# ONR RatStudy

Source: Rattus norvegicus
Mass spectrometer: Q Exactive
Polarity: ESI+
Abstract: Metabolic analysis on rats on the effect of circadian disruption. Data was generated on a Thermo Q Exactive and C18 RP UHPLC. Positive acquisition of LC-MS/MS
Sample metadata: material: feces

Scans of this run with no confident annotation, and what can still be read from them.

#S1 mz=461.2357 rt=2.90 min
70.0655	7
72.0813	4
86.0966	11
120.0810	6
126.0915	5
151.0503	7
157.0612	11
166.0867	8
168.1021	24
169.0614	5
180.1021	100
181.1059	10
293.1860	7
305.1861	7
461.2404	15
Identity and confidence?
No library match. Formula: undetermined. By mass alone: 120.0810 C8H10N+, 86.0966 C5H12N+, 70.0655 C4H8N+.

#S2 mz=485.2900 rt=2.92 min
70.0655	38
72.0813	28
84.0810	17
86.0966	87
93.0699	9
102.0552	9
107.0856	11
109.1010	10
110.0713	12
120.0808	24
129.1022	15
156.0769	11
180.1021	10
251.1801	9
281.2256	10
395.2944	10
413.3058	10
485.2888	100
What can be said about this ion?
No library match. Formula: undetermined. By mass alone: 120.0808 C8H10N+, 109.1010 C8H13+, 107.0856 C8H11+, 102.0552 C4H8NO2+, 93.0699 C7H9+, 86.0966 C5H12N+, 84.0810 C5H10N+, 72.0813 C4H10N+, 70.0655 C4H8N+.

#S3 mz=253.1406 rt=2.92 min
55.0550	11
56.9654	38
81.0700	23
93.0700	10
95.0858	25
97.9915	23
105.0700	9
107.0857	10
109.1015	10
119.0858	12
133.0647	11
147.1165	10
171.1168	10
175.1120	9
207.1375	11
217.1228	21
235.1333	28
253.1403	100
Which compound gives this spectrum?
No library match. Formula: undetermined. By mass alone: 109.1015 C8H13+, 95.0858 C7H11+, 81.0700 C6H9+, 55.0550 C4H7+.

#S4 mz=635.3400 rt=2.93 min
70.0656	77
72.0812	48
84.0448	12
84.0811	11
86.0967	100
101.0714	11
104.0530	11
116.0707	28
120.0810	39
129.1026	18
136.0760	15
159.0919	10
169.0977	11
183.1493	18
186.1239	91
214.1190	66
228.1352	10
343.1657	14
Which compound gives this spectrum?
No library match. Formula: undetermined. By mass alone: 159.0919 C10H11N2+, 120.0810 C8H10N+, 116.0707 C5H10NO2+, 101.0714 C4H9N2O+, 86.0967 C5H12N+, 84.0811 C5H10N+, 84.0448 C4H6NO+, 72.0812 C4H10N+, 70.0656 C4H8N+.

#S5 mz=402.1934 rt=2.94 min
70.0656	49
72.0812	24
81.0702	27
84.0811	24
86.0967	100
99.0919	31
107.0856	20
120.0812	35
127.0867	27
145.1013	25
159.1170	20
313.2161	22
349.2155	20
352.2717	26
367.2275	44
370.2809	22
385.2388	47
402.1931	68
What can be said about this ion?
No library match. Formula: undetermined. By mass alone: 159.1170 C12H15+, 145.1013 C11H13+, 120.0812 C8H10N+, 107.0856 C8H11+, 99.0919 C5H11N2+, 86.0967 C5H12N+, 84.0811 C5H10N+, 81.0702 C6H9+, 72.0812 C4H10N+, 70.0656 C4H8N+.

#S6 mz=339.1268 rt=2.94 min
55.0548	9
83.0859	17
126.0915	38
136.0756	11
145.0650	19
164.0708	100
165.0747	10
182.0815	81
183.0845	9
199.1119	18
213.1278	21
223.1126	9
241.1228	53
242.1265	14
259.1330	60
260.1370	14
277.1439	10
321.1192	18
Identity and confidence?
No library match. Formula: undetermined. By mass alone: 83.0859 C6H11+, 55.0548 C4H7+.

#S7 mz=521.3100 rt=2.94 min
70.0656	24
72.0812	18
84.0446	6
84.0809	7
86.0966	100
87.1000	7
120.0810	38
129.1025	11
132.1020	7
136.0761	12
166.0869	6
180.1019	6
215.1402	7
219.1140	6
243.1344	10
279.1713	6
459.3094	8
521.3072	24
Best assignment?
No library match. Formula: undetermined. By mass alone: 120.0810 C8H10N+, 86.0966 C5H12N+, 84.0809 C5H10N+, 84.0446 C4H6NO+, 72.0812 C4H10N+, 70.0656 C4H8N+.

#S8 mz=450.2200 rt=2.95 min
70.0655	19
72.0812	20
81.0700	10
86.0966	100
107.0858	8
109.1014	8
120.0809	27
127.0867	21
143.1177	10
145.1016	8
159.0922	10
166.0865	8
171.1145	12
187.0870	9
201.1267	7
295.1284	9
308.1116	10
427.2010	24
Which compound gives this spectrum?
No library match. Formula: undetermined. By mass alone: 145.1016 C11H13+, 120.0809 C8H10N+, 109.1014 C8H13+, 107.0858 C8H11+, 86.0966 C5H12N+, 81.0700 C6H9+, 72.0812 C4H10N+, 70.0655 C4H8N+.

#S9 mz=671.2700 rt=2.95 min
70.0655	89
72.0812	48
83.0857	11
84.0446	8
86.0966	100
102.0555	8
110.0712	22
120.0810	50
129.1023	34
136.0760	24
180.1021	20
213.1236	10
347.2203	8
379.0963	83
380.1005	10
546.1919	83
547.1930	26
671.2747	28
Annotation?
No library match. Formula: undetermined. By mass alone: 120.0810 C8H10N+, 102.0555 C4H8NO2+, 86.0966 C5H12N+, 84.0446 C4H6NO+, 83.0857 C6H11+, 72.0812 C4H10N+, 70.0655 C4H8N+.

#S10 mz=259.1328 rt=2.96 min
81.0701	5	C6H9+
95.0856	4	C7H11+
186.1042	100	C13H14O+•
187.1077	14
199.1119	19	C14H15O+
224.2013	38
242.2117	49
244.1096	10	C15H16O3+•
259.1329	50	C16H19O3+ precursor
Identity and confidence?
Ion C16H19O3+, likely [M+H]+ of C16H18O3; structure open. Estimated probability 0.76.

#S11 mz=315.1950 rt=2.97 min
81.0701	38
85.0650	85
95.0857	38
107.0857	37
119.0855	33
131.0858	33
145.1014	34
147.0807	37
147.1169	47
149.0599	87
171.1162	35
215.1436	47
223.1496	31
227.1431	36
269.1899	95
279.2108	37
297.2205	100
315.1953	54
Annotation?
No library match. Formula: undetermined. Losses from the precursor: CH2O2 to 269.1899. By mass alone: 147.1169 C11H15+, 145.1014 C11H13+, 131.0858 C10H11+, 119.0855 C9H11+, 107.0857 C8H11+, 95.0857 C7H11+, 81.0701 C6H9+.

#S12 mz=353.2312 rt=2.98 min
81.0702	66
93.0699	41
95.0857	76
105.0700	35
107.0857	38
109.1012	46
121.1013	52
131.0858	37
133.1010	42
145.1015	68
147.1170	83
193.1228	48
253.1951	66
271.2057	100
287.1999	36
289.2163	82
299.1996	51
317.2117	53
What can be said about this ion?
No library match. Formula: undetermined. Losses from the precursor: 2 H2O to 317.2117, 3 H2O to 299.1996, CH2O2 + H2O to 289.2163. By mass alone: 147.1170 C11H15+, 145.1015 C11H13+, 133.1010 C10H13+, 131.0858 C10H11+, 121.1013 C9H13+, 109.1012 C8H13+, 107.0857 C8H11+, 105.0700 C8H9+, 95.0857 C7H11+, 93.0699 C7H9+, 81.0702 C6H9+.

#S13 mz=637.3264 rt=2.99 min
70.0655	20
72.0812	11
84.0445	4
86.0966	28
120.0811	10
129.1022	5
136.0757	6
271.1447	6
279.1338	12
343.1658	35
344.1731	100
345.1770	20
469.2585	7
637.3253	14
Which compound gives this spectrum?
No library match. Formula: undetermined. By mass alone: 120.0811 C8H10N+, 86.0966 C5H12N+, 72.0812 C4H10N+, 70.0655 C4H8N+.

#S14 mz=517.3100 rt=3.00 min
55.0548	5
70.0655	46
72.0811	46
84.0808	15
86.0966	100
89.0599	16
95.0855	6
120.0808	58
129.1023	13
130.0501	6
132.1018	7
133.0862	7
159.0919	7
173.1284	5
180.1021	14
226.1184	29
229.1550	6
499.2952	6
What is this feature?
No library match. Formula: undetermined. By mass alone: 159.0919 C10H11N2+, 130.0501 C5H8NO3+, 120.0808 C8H10N+, 95.0855 C7H11+, 89.0599 C4H9O2+, 86.0966 C5H12N+, 84.0808 C5H10N+, 72.0811 C4H10N+, 70.0655 C4H8N+.

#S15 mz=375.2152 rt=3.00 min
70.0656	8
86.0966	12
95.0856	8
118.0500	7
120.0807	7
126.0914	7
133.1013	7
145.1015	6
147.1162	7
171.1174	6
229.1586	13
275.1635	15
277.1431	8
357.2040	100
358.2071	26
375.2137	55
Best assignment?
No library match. Formula candidates: C17H31N2O7+ (83% of fragment height). Losses from the precursor: H2O to 357.2040, C6H10O4 to 229.1586. By mass alone: 171.1174 C13H15+, 145.1015 C11H13+, 133.1013 C10H13+, 120.0807 C8H10N+, 118.0500 C4H8NO3+, 95.0856 C7H11+, 86.0966 C5H12N+, 70.0656 C4H8N+.

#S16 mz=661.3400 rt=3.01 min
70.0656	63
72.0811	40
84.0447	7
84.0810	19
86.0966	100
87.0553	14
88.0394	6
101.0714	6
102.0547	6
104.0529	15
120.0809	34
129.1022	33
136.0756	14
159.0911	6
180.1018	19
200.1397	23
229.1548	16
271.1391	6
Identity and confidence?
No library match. Formula: undetermined. By mass alone: 159.0911 C10H11N2+, 120.0809 C8H10N+, 102.0547 C4H8NO2+, 101.0714 C4H9N2O+, 88.0394 C3H6NO2+, 87.0553 C3H7N2O+, 86.0966 C5H12N+, 84.0810 C5H10N+, 84.0447 C4H6NO+, 72.0811 C4H10N+, 70.0656 C4H8N+.

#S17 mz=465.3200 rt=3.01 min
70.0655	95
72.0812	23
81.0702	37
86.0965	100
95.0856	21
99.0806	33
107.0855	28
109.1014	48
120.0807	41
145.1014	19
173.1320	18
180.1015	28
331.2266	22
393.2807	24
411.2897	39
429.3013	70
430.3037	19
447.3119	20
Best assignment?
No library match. Formula: undetermined. Losses from the precursor: H2O to 447.3119, 2 H2O to 429.3013, 3 H2O to 411.2897. By mass alone: 145.1014 C11H13+, 120.0807 C8H10N+, 109.1014 C8H13+, 107.0855 C8H11+, 95.0856 C7H11+, 86.0965 C5H12N+, 81.0702 C6H9+, 72.0812 C4H10N+, 70.0655 C4H8N+.

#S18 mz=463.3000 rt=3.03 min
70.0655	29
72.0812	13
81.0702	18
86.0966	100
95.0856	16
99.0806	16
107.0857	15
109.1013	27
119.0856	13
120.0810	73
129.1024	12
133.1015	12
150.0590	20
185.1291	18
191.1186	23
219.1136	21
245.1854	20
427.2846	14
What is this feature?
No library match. Formula candidates: C26H43N2O3S+ (92% of fragment height). By mass alone: 133.1015 C10H13+, 120.0810 C8H10N+, 119.0856 C9H11+, 109.1013 C8H13+, 107.0857 C8H11+, 95.0856 C7H11+, 86.0966 C5H12N+, 81.0702 C6H9+, 72.0812 C4H10N+, 70.0655 C4H8N+.

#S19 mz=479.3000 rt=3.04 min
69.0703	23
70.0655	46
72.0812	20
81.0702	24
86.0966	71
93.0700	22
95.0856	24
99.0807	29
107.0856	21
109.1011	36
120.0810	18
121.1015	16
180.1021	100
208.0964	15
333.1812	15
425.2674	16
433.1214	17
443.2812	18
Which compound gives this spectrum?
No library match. Formula: undetermined. Losses from the precursor: 2 H2O to 443.2812, 3 H2O to 425.2674. By mass alone: 121.1015 C9H13+, 120.0810 C8H10N+, 109.1011 C8H13+, 107.0856 C8H11+, 95.0856 C7H11+, 93.0700 C7H9+, 86.0966 C5H12N+, 81.0702 C6H9+, 72.0812 C4H10N+, 70.0655 C4H8N+, 69.0703 C5H9+.

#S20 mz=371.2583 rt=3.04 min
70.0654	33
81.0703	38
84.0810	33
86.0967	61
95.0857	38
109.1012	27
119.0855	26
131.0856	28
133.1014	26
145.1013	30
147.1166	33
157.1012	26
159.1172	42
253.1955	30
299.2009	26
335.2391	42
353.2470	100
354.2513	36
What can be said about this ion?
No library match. Formula: undetermined. Losses from the precursor: H2O to 353.2470, 2 H2O to 335.2391. By mass alone: 159.1172 C12H15+, 157.1012 C12H13+, 147.1166 C11H15+, 145.1013 C11H13+, 133.1014 C10H13+, 131.0856 C10H11+, 119.0855 C9H11+, 109.1012 C8H13+, 95.0857 C7H11+, 86.0967 C5H12N+, 84.0810 C5H10N+, 81.0703 C6H9+, 70.0654 C4H8N+.

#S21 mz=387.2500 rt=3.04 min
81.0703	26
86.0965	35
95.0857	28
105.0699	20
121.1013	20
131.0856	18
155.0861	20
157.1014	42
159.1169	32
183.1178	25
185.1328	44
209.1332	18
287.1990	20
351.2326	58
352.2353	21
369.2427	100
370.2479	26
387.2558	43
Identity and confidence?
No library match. Formula: undetermined. By mass alone: 159.1169 C12H15+, 157.1014 C12H13+, 155.0861 C12H11+, 131.0856 C10H11+, 121.1013 C9H13+, 105.0699 C8H9+, 95.0857 C7H11+, 86.0965 C5H12N+, 81.0703 C6H9+.

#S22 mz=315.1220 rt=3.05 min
107.0493	13	C7H7O+
123.0442	15	C7H7O2+
133.0649	100	C9H9O+
134.0682	10
145.0650	7	C10H9O+
149.0599	9	C9H9O2+
165.0549	11	C9H9O3+
279.1014	10	C18H15O3+
297.1118	16	C18H17O4+
Best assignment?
Tentatively 6-Hydroxyenterolactone, O=C1OCC(Cc2cccc(O)c2)C1Cc1cc(O)ccc1O or a related isomer (C18H18O5, [M+H]+). Class: Furanoid lignans. Estimated probability 0.52.
Chance of each structure for C18H18O5 [M+H]+: 5-Hydroxyenterolactone, O=C1OCC(Cc2cccc(O)c2)C1Cc1cc(O)cc(O)c1 26% | 4'-Hydroxyenterolactone, O=C1OCC(Cc2ccc(O)c(O)c2)C1Cc1cccc(O)c1 10% | 4-Hydroxyenterolactone, O=C1OCC(Cc2cccc(O)c2)C1Cc1ccc(O)c(O)c1 8% | 6'-Hydroxyenterolactone, O=C1OCC(Cc2cc(O)ccc2O)C1Cc1cccc(O)c1 4% | 6-Hydroxyenterolactone, O=C1OCC(Cc2cccc(O)c2)C1Cc1cc(O)ccc1O 4% | other 48%

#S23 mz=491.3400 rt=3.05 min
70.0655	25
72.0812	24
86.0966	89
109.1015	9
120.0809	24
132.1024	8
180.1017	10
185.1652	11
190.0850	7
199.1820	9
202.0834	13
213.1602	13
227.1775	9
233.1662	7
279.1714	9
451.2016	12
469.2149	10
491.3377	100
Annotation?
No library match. Formula: undetermined. By mass alone: 132.1024 C6H14NO2+, 120.0809 C8H10N+, 109.1015 C8H13+, 86.0966 C5H12N+, 72.0812 C4H10N+, 70.0655 C4H8N+.

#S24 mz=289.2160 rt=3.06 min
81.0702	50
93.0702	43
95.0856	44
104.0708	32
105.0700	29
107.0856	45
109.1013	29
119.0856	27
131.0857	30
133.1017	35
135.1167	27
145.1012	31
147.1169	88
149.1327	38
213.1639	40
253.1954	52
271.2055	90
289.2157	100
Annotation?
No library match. Formula: undetermined. Losses from the precursor: H2O to 271.2055, 2 H2O to 253.1954. By mass alone: 149.1327 C11H17+, 147.1169 C11H15+, 145.1012 C11H13+, 135.1167 C10H15+, 133.1017 C10H13+, 131.0857 C10H11+, 119.0856 C9H11+, 109.1013 C8H13+, 107.0856 C8H11+, 105.0700 C8H9+, 95.0856 C7H11+, 93.0702 C7H9+, 81.0702 C6H9+.

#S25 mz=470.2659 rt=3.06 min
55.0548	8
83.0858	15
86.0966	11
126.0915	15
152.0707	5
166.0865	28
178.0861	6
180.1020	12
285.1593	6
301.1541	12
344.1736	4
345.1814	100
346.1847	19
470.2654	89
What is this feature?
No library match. Formula candidates: C26H36N3O5+ (93% of fragment height). By mass alone: 86.0966 C5H12N+, 83.0858 C6H11+, 55.0548 C4H7+.
